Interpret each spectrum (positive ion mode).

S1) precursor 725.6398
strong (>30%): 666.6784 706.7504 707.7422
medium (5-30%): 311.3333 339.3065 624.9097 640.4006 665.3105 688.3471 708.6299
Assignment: Ion formula probably C43H85N2O6+. This ion alone may not settle the call. Eluted at 25.3 min.

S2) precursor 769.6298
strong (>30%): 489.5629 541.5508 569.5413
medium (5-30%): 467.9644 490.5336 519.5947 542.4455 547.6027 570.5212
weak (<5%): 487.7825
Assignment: The ion is C47H86NaO6+. A better scan would help confirm this. Eluted at 26.0 min.

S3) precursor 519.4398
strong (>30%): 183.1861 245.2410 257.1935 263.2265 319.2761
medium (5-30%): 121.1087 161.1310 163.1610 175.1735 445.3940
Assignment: The ion is C33H59O4+. A better scan would help confirm this. Much of the strong signal is not assigned to this ion. Eluted at 26.1 min.

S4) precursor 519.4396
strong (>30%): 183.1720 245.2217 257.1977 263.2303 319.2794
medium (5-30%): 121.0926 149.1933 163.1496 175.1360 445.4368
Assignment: The ion is C33H59O4+. A better scan would help confirm this. Much of the strong signal is not assigned to this ion. Eluted at 25.4 min.

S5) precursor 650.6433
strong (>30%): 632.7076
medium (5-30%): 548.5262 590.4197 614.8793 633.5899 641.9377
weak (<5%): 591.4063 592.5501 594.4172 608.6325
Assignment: The ion is C42H84NO3+. A better scan would help confirm this. Eluted at 25.5 min.

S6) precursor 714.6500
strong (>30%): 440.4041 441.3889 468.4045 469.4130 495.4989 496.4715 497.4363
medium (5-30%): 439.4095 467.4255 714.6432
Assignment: Ion formula probably C43H86NO6+. The selected precursor is its M+2 isotope peak. Eluted at 26.0 min.

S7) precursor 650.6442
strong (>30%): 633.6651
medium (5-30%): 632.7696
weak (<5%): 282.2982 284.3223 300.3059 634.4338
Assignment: Ion formula probably C42H84NO3+. Much of the strong signal is not assigned to this ion. Eluted at 24.8 min.

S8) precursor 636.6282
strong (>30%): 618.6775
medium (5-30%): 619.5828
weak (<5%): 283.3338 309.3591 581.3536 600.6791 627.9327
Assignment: Ion formula probably C41H82NO3+. A better scan would help confirm this. Much of the strong signal is not assigned to this ion. Eluted at 24.9 min.

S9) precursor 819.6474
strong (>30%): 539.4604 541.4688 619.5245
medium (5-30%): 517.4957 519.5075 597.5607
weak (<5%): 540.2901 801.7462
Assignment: The ion is C51H88NaO6+. A better scan would help confirm this. Eluted at 25.7 min.

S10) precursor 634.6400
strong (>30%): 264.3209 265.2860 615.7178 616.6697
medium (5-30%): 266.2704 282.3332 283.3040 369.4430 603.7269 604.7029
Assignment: The ion is C42H82NO2+. The selected precursor is its M+2 isotope peak. Eluted at 25.3 min.

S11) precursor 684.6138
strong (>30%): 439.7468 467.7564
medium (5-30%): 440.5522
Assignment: The ion is C41H82NO6+. A better scan would help confirm this. Much of the strong signal is not assigned to this ion. Eluted at 25.2 min.

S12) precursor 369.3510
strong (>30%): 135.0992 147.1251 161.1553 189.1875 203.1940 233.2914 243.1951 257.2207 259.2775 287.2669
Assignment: Ion formula probably C27H45+. A better scan would help confirm this. Much of the strong signal is not assigned to this ion. Eluted at 25.8 min.

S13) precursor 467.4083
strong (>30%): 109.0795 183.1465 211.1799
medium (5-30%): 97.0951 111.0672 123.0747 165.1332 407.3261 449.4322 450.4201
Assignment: Ion formula probably C29H55O4+. A better scan would help confirm this. Much of the strong signal is not assigned to this ion. Eluted at 26.0 min.

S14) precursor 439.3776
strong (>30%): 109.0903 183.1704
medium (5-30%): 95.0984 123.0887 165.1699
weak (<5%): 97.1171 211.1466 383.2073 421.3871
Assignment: Ion formula probably C27H51O4+. A better scan would help confirm this. Much of the strong signal is not assigned to this ion. Eluted at 25.4 min.

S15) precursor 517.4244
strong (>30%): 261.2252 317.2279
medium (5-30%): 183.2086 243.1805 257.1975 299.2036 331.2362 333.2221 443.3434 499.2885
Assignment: The ion is C33H57O4+. A better scan would help confirm this. Much of the strong signal is not assigned to this ion. Eluted at 24.8 min.

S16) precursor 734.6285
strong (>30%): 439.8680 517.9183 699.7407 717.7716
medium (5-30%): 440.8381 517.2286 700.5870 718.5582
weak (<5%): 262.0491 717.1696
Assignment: Ion formula probably C45H84NO6+. A better scan would help confirm this. Much of the strong signal is not assigned to this ion. Eluted at 24.8 min.

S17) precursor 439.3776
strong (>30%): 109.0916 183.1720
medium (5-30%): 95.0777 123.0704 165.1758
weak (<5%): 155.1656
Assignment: Ion formula probably C27H51O4+. A better scan would help confirm this. Much of the strong signal is not assigned to this ion. Eluted at 26.0 min.

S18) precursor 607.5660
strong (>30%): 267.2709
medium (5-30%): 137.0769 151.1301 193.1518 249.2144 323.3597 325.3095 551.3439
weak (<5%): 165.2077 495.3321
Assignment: The ion is C39H75O4+. A better scan would help confirm this. Eluted at 25.1 min.

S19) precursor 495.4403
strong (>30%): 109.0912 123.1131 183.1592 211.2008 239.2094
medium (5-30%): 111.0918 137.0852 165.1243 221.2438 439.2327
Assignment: The ion is C31H59O4+. A better scan would help confirm this. Much of the strong signal is not assigned to this ion. Eluted at 25.9 min.

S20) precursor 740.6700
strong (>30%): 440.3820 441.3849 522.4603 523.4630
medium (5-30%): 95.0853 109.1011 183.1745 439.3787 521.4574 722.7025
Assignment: By mass alone: 109.1011 C8H13+, 95.0853 C7H11+. Eluted at 26.0 min.

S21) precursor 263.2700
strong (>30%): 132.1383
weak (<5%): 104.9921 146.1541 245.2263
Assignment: Ion formula probably C14H35N2O2+. Eluted at 25.5 min.
Annotated peaks: 132.1383 C7H18NO+

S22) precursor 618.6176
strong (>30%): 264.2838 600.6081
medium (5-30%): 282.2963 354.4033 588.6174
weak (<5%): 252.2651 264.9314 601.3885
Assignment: Reads as inorganic or metal-containing ion. A better scan would help confirm this. Eluted at 24.9 min.

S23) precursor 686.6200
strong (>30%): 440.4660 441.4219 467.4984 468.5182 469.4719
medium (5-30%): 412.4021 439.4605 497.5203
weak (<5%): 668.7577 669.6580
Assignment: The ion is C41H82NO6+. The selected precursor is its M+2 isotope peak. Eluted at 25.2 min.

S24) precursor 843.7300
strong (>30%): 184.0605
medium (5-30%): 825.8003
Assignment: Ion formula probably C49H100N2O6P+. A better scan would help confirm this. Eluted at 25.0 min.

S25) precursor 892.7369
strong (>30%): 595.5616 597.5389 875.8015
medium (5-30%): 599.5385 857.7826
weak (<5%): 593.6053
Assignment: Ion formula probably C57H98NO6+. Much of the strong signal is not assigned to this ion. Eluted at 26.0 min.

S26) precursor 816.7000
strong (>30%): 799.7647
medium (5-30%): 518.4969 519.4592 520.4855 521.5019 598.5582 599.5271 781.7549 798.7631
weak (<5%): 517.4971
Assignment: Ion formula probably C47H96N2O6P+. The selected precursor is its M+1 isotope peak. Eluted at 25.7 min.

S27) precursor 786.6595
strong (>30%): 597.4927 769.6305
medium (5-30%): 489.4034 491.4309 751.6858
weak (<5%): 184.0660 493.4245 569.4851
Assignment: Ion formula probably C49H88NO6+. Eluted at 25.1 min.

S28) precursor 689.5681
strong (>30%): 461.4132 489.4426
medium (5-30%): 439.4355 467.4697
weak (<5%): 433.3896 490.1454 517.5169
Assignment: The ion is C41H78NaO6+. A better scan would help confirm this. Eluted at 25.2 min.

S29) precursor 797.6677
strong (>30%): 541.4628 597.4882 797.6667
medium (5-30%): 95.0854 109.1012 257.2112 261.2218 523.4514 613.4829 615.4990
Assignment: By mass alone: 109.1012 C8H13+, 95.0854 C7H11+. Eluted at 25.8 min.

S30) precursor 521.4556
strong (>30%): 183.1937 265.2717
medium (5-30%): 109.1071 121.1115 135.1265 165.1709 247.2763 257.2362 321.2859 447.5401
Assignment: The ion is C33H61O4+. A better scan would help confirm this. Much of the strong signal is not assigned to this ion. Eluted at 26.0 min.

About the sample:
Source: Homo sapiens
Mass spectrometer: LTQ Velos ETD
Study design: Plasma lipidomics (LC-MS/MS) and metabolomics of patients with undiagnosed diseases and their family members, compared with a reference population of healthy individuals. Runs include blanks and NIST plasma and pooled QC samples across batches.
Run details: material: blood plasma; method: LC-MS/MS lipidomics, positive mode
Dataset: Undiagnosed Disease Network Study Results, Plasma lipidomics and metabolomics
